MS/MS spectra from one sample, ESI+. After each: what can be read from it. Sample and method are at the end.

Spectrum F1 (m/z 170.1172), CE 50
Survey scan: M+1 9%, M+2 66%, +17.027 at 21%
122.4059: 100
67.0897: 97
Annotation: The ion is C9H16NO2+. A better scan would help confirm this. Some main peaks are unassigned, so the spectrum may be mixed. Observed at 6.6 min.

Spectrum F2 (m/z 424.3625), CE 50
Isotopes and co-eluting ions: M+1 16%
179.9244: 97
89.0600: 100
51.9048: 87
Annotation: [M+NH4]+ of C22H46O6; a weak lead is Laureth-5, CCCCCCCCCCCCOCCOCCOCCOCCOCCO or something close to it. Some main peaks are unassigned, so the spectrum may be mixed. Observed at 6.7 min.

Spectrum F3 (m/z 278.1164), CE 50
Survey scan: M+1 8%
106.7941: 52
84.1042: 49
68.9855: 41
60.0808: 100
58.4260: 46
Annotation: Ion formula probably C10H20N3O4S+. A better scan would help confirm this. Some main peaks are unassigned, so the spectrum may be mixed. Observed at 6.7 min.

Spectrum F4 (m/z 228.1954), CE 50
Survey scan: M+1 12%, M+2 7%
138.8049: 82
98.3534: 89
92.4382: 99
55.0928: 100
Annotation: Ion formula probably C13H26NO2+. A better scan would help confirm this. Some main peaks are unassigned, so the spectrum may be mixed. Observed at 6.7 min.

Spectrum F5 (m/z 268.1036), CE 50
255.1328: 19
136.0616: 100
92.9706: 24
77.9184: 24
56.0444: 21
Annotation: Ion formula probably C10H14N5O4+. Observed at 6.7 min.
Ranked candidates for C10H13N5O4 [M+H]+: 0.25 2-(hydroxymethyl)-5-(2-imino-1H-purin-9-yl)oxolane-3,4-diol, N=c1nc2c(c[nH]1)ncn2C1OC(CO)C(O)C1O; 0.75 something else
Peak assignments: 136.0616 C5H6N5+ (C5H8O4 lost)

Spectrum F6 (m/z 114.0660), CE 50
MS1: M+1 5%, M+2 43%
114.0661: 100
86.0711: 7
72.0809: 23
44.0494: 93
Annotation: Likely Creatinine, CN1CC(=O)NC1=N (C4H7N3O, [M+H]+). Observed at 6.7 min.
Ranked candidates for C4H7N3O [M+H]+: 0.87 Creatinine, CN1CC(=O)NC1=N; 0.13 something else
Peak assignments: 114.0661 C4H8N3O+ precursor; 86.0711 C3H8N3+ (CO lost); 44.0494 C2H6N+ (C2H2N2O lost)

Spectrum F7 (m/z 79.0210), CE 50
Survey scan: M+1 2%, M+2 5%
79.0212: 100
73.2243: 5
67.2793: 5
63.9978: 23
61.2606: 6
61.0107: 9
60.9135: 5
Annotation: C2H7OS+; most likely C2H6OS as [M+H]+. No structure assigned. Observed at 6.7 min.
Ranked candidates for C2H6OS [M+H]+: 0.43 Dimethyl sulfoxide, C[S+](C)[O-]; 0.08 2-Mercaptoethanol, OCCS; 0.05 1-sulfanylethanol, CC(O)S; 0.44 something else
Peak assignments: 79.0212 C2H7OS+ precursor; 61.0107 C2H5S+ (H2O lost)

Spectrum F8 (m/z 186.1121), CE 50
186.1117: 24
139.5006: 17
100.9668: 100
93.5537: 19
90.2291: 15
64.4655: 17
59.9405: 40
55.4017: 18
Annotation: The ion is C9H16NO3+. A better scan would help confirm this. Some main peaks are unassigned, so the spectrum may be mixed. The spectrum may be mixed. Observed at 6.7 min.

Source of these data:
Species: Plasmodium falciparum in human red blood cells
Instrument: Thermo Orbitrap Exploris 240
Sample: treatment: vehicle (DMSO); strain: PfD7-GFP; health: infected; time: 8 h; material: red blood cells; chromatography: HILIC; Atlantis Premier BEH Z-HILIC (100 x 2.1mm, 1.7um)
Title: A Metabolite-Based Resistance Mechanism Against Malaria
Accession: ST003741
